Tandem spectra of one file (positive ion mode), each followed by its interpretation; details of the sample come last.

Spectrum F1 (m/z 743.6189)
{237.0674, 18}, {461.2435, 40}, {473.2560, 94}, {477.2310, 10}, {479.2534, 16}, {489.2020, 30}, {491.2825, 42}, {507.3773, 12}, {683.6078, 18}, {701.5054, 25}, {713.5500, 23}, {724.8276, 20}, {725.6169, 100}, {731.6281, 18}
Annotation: Tentative composition C47H83O6+. Much of the strong signal is not assigned to this ion. Elutes at 1543 s.

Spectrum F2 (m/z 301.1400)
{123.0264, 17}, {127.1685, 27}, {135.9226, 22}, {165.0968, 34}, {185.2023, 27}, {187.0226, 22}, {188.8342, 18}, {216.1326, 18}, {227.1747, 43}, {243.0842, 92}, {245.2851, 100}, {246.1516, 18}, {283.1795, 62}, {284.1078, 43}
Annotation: Tentative composition C16H22NaO4+. Another ion of the same compound would help confirm this. Elutes at 1545 s.

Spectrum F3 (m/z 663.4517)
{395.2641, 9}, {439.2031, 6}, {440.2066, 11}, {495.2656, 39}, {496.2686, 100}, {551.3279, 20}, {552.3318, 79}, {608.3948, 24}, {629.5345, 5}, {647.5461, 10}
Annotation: [M+H]+ of C42H63O4P, probably Tris(2,4-di-tert-butylphenyl)phosphate, CC(C)(C)c1ccc(OP(=O)(Oc2ccc(C(C)(C)C)cc2C(C)(C)C)Oc2ccc(C(C)(C)C)cc2C(C)(C)C)c(C(C)(C)C)c1. Elutes at 1554 s.

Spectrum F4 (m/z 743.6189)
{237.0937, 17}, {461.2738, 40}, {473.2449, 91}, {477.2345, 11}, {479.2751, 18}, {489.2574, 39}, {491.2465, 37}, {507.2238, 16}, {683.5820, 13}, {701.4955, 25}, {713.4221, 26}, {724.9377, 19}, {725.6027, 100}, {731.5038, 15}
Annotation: Tentative composition C47H83O6+. Much of the strong signal is not assigned to this ion. Elutes at 1563 s.

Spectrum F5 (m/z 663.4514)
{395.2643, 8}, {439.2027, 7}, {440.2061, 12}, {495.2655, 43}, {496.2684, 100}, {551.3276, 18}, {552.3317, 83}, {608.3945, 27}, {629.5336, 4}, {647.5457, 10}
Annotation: [M+H]+ of C42H63O4P, probably Tris(2,4-di-tert-butylphenyl)phosphate, CC(C)(C)c1ccc(OP(=O)(Oc2ccc(C(C)(C)C)cc2C(C)(C)C)Oc2ccc(C(C)(C)C)cc2C(C)(C)C)c(C(C)(C)C)c1. Elutes at 1574 s.

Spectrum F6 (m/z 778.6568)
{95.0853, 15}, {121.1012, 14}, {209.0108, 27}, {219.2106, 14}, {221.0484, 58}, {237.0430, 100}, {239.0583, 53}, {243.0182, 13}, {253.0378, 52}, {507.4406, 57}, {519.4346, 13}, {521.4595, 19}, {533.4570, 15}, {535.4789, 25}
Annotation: Low-mass fragments fit 121.1012 C9H13+, 95.0853 C7H11+. Formula: undetermined. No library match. Elutes at 1576 s.

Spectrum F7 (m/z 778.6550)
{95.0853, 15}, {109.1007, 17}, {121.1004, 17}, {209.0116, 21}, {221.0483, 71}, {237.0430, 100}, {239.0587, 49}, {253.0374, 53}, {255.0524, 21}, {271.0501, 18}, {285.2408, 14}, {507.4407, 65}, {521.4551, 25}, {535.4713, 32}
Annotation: Tentative composition C47H88NO7+. This scan alone may not settle the call. Elutes at 1584 s.

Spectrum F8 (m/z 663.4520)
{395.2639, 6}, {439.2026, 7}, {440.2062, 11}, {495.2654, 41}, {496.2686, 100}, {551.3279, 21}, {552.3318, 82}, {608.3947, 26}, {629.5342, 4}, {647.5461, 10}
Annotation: [M+H]+ of C42H63O4P, probably Tris(2,4-di-tert-butylphenyl)phosphate, CC(C)(C)c1ccc(OP(=O)(Oc2ccc(C(C)(C)C)cc2C(C)(C)C)Oc2ccc(C(C)(C)C)cc2C(C)(C)C)c(C(C)(C)C)c1. Elutes at 1588 s.

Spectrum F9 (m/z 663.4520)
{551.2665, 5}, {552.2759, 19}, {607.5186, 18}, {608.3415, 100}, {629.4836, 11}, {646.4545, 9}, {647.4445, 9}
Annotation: Ion formula C42H64O4P+; adduct and structure open. This scan alone may not settle the call. Much of the strong signal is not assigned to this ion. Elutes at 1590 s.

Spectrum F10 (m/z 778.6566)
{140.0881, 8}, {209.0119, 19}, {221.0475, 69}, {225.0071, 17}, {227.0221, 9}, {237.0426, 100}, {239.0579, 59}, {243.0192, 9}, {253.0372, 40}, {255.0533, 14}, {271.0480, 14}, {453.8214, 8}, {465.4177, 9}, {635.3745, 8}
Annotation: Tentative composition C47H88NO7+. This scan alone may not settle the call. Elutes at 1596 s.

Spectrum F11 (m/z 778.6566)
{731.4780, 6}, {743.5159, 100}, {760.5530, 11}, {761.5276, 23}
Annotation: Tentative composition C47H88NO7+. This scan alone may not settle the call. Much of the strong signal is not assigned to this ion. Elutes at 1597 s.

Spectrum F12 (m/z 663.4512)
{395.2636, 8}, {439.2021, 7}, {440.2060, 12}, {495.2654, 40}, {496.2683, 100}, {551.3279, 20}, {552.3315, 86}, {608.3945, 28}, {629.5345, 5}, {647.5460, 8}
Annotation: [M+H]+ of C42H63O4P, probably Tris(2,4-di-tert-butylphenyl)phosphate, CC(C)(C)c1ccc(OP(=O)(Oc2ccc(C(C)(C)C)cc2C(C)(C)C)Oc2ccc(C(C)(C)C)cc2C(C)(C)C)c(C(C)(C)C)c1. Elutes at 1605 s.

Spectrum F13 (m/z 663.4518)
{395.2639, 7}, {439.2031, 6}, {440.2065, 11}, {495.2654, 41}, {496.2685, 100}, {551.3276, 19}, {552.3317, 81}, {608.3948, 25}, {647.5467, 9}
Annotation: [M+H]+ of C42H63O4P, probably Tris(2,4-di-tert-butylphenyl)phosphate, CC(C)(C)c1ccc(OP(=O)(Oc2ccc(C(C)(C)C)cc2C(C)(C)C)Oc2ccc(C(C)(C)C)cc2C(C)(C)C)c(C(C)(C)C)c1. Elutes at 1615 s.

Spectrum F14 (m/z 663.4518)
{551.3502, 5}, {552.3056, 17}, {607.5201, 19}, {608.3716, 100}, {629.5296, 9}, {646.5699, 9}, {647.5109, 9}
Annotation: Ion formula C42H64O4P+; adduct and structure open. This scan alone may not settle the call. Much of the strong signal is not assigned to this ion. Elutes at 1616 s.

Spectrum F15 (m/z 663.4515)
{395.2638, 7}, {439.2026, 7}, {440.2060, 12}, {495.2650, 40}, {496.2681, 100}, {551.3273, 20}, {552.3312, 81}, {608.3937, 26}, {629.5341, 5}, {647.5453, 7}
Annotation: [M+H]+ of C42H63O4P, probably Tris(2,4-di-tert-butylphenyl)phosphate, CC(C)(C)c1ccc(OP(=O)(Oc2ccc(C(C)(C)C)cc2C(C)(C)C)Oc2ccc(C(C)(C)C)cc2C(C)(C)C)c(C(C)(C)C)c1. Elutes at 1627 s.

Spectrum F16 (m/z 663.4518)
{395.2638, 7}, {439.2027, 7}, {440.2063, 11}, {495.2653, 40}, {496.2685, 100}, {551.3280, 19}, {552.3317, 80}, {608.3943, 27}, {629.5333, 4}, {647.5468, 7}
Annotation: [M+H]+ of C42H63O4P, probably Tris(2,4-di-tert-butylphenyl)phosphate, CC(C)(C)c1ccc(OP(=O)(Oc2ccc(C(C)(C)C)cc2C(C)(C)C)Oc2ccc(C(C)(C)C)cc2C(C)(C)C)c(C(C)(C)C)c1. Elutes at 1640 s.

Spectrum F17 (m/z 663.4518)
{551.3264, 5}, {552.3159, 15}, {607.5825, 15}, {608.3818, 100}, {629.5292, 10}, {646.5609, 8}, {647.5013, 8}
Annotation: Ion formula C42H64O4P+; adduct and structure open. This scan alone may not settle the call. Much of the strong signal is not assigned to this ion. Elutes at 1642 s.

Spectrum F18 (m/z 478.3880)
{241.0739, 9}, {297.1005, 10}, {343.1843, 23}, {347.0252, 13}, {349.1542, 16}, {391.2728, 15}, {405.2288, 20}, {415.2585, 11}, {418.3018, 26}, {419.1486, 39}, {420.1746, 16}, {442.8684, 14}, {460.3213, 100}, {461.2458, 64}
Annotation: Tentative composition C29H52NO4+. This scan alone may not settle the call. Much of the strong signal is not assigned to this ion. Elutes at 1644 s.

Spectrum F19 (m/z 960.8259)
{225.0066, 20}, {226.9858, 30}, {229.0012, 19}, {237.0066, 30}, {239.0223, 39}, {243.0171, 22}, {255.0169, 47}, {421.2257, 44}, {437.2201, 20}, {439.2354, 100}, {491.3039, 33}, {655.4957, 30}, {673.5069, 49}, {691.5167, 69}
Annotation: Formula: undetermined. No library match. Elutes at 1646 s.

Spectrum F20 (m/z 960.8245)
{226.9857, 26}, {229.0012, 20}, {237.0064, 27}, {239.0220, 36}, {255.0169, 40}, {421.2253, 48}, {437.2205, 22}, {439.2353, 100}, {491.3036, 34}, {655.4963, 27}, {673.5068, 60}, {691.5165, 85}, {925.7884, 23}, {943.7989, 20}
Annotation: Precursor loses NH3 to 943.7989, H2O + NH3 to 925.7884. Formula: undetermined. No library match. Elutes at 1656 s.

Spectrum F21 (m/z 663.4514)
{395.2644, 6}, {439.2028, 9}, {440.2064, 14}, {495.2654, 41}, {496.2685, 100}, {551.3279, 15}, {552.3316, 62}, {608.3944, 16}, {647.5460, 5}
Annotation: [M+H]+ of C42H63O4P, probably Tris(2,4-di-tert-butylphenyl)phosphate, CC(C)(C)c1ccc(OP(=O)(Oc2ccc(C(C)(C)C)cc2C(C)(C)C)Oc2ccc(C(C)(C)C)cc2C(C)(C)C)c(C(C)(C)C)c1. Elutes at 1658 s.

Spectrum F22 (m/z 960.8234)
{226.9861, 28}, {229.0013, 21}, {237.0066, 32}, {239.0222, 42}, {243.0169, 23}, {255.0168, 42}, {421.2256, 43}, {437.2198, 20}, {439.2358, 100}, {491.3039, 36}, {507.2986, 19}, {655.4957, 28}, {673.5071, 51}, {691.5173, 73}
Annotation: Formula: undetermined. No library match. Elutes at 1671 s.

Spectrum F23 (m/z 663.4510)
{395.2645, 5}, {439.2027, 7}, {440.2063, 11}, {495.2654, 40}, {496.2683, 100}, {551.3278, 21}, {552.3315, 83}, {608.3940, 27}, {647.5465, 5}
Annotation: [M+H]+ of C42H63O4P, probably Tris(2,4-di-tert-butylphenyl)phosphate, CC(C)(C)c1ccc(OP(=O)(Oc2ccc(C(C)(C)C)cc2C(C)(C)C)Oc2ccc(C(C)(C)C)cc2C(C)(C)C)c(C(C)(C)C)c1. Elutes at 1683 s.

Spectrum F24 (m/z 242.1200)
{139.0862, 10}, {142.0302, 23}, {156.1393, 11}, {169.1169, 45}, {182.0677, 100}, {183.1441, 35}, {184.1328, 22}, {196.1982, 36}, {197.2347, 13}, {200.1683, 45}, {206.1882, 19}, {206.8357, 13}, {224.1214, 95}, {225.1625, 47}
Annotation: Low-mass fragments fit 156.1393 C9H18NO+. Formula: undetermined. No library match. Elutes at 1688 s.

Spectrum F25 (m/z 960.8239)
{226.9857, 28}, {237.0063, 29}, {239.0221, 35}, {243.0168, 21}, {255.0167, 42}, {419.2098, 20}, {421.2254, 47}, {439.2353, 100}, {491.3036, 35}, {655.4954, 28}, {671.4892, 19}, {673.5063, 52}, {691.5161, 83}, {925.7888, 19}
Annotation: Precursor loses H2O + NH3 to 925.7888. Formula: undetermined. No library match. Elutes at 1699 s.

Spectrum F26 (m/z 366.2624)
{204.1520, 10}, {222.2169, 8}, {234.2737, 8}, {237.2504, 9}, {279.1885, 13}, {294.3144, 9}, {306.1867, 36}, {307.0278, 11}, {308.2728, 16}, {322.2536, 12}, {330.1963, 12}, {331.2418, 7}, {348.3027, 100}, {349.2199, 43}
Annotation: Tentative composition C21H36NO4+. This scan alone may not settle the call. Much of the strong signal is not assigned to this ion. Elutes at 1702 s.

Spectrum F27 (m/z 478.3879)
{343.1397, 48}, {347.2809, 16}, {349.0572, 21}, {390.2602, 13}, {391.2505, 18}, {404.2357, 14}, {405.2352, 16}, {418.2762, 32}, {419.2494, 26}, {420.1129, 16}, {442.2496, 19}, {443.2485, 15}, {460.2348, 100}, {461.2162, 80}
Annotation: Tentative composition C29H52NO4+. This scan alone may not settle the call. Much of the strong signal is not assigned to this ion. Elutes at 1709 s.

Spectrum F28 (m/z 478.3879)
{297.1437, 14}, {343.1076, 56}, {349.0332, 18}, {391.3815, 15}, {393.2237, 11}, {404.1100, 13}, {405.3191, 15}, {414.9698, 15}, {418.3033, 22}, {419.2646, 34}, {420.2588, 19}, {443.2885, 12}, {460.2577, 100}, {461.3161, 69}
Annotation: Tentative composition C29H52NO4+. This scan alone may not settle the call. Much of the strong signal is not assigned to this ion. Elutes at 1722 s.

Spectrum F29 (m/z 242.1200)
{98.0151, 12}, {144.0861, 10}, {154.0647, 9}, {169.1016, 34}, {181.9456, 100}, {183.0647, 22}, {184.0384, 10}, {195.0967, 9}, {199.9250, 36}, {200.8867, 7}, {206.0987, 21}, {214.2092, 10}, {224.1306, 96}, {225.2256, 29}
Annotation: Precursor loses 2 H2O to 206.0987. Formula: undetermined. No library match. Elutes at 1735 s.

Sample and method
Acquired on: LTQ Velos ETD
Study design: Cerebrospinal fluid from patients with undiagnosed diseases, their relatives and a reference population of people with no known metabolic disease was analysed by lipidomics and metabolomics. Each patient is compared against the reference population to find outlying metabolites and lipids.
Run type: blank
Method: LC-MS/MS lipidomics, positive mode
Dataset: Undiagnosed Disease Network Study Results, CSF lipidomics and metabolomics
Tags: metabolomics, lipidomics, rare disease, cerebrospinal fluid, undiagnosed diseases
